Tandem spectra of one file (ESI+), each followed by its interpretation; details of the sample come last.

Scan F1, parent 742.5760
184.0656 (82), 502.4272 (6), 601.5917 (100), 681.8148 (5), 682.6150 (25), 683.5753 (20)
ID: Tentative composition C42H81NO7P+. Confidence 0.68. RT = 20.2 min.
Peaks: 502.4272 = C32H56NO3+; 601.5917 = C41H77O2+; 683.5753 = C41H80O5P+ (loss of CHNO2)

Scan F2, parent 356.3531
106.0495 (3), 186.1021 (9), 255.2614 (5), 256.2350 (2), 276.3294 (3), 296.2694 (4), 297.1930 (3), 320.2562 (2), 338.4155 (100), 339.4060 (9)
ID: Tentative composition C22H46NO2+. Some main peaks are unassigned, so the spectrum may be mixed. RT = 20.2 min

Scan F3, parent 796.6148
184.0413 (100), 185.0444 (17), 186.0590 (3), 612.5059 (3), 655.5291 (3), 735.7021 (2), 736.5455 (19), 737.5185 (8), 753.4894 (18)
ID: Tentative composition C46H85NO7P+. What was isolated is the M+2 isotope of that ion. RT = 20.3 min

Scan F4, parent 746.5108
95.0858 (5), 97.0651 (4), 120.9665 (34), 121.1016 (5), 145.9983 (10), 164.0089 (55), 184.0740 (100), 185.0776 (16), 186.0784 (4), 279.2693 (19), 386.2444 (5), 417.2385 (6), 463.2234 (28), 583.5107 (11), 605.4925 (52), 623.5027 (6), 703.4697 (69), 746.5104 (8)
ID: Tentative composition C41H74NNaO7P+. Confidence 0.72. RT = 20.3 min.
Peaks: 95.0858 = C7H11+; 97.0651 = C6H9O+; 121.1016 = C9H13+; 145.9983 = C2H6NNaO3P+; 164.0089 = C2H8NNaO4P+; 279.2693 = C19H35O+; 386.2444 = C18H38NNaO4P+; 417.2385 = C19H39NaO6P+; 463.2234 = C23H37NaO6P+; 583.5107 = C39H67O3+; 703.4697 = C39H69NaO7P+ (loss of C2H5N); 746.5104 = C41H74NNaO7P+ precursor

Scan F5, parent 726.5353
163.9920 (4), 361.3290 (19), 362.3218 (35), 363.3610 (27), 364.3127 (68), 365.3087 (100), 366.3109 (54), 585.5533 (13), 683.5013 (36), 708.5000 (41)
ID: Tentative composition C41H75NO7P+. What was isolated is the M+2 isotope of that ion. Confidence 0.84. RT = 20.3 min

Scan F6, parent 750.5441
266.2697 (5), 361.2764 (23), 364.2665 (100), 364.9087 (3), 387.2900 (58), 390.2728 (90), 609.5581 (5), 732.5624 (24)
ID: Ion formula C43H77NO7P+; adduct and structure open. A better scan would help confirm this. RT = 20.4 min

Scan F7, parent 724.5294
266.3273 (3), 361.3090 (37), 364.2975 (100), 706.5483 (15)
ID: Ion formula C41H75NO7P+; adduct and structure open. A better scan would help confirm this. Confidence 0.90. RT = 20.4 min.
Peaks: 364.2975 = C19H43NO3P+

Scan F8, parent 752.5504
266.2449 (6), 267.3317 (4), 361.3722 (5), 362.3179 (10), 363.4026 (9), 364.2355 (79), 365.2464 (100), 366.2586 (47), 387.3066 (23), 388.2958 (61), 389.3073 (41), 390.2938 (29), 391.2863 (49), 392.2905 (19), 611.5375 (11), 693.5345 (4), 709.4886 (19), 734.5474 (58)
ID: Tentative composition C43H77NO7P+. What was isolated is the M+2 isotope of that ion. RT = 20.4 min

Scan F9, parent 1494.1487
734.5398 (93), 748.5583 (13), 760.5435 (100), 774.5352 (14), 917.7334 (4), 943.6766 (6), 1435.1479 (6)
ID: Tentative composition C80H164N2NaO16P2+. This ion alone may not settle the call. Some main peaks are unassigned, so the spectrum may be mixed. RT = 20.4 min

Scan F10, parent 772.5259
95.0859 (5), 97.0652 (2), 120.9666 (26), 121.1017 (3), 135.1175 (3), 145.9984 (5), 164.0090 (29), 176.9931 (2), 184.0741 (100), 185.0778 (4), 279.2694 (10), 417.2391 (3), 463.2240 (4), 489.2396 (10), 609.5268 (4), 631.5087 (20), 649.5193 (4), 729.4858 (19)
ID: Tentative composition C43H76NNaO7P+. Likely class: Glycerophospholipids. Confidence 0.76. RT = 20.4 min.
Peaks: 95.0859 = C7H11+; 145.9984 = C2H6NNaO3P+; 164.0090 = C2H8NNaO4P+; 279.2694 = C19H35O+; 489.2396 = C25H39NaO6P+; 609.5268 = C41H69O3+; 729.4858 = C41H71NaO7P+ (loss of C2H5N)

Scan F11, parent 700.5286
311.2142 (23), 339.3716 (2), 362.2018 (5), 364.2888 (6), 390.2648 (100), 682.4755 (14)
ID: Tentative composition C39H75NO7P+. A better scan would help confirm this. RT = 20.5 min

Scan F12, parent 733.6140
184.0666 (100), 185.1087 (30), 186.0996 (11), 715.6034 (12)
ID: Tentative composition C41H84N2O6P+. What was isolated is the M+2 isotope of that ion. RT = 20.6 min

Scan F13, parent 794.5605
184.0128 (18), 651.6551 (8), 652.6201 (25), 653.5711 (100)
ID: Tentative composition C45H79NO8P+. What was isolated is the M+2 isotope of that ion. RT = 20.8 min

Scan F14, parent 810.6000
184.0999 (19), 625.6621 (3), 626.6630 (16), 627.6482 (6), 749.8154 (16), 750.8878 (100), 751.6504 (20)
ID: Tentative composition C46H85NO8P+. A better scan would help confirm this. Some main peaks are unassigned, so the spectrum may be mixed. RT = 20.8 min

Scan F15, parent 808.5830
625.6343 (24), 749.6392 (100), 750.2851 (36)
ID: Tentative composition C44H84NNaO8P+. A better scan would help confirm this. Some main peaks are unassigned, so the spectrum may be mixed. RT = 20.9 min

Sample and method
Species: Homo sapiens
Acquired on: LTQ Orbitrap Velos
Run details: treatment: viral protein NSP4 plasmid; strain: HEK293T; material: cells; time: 48 h
Dataset: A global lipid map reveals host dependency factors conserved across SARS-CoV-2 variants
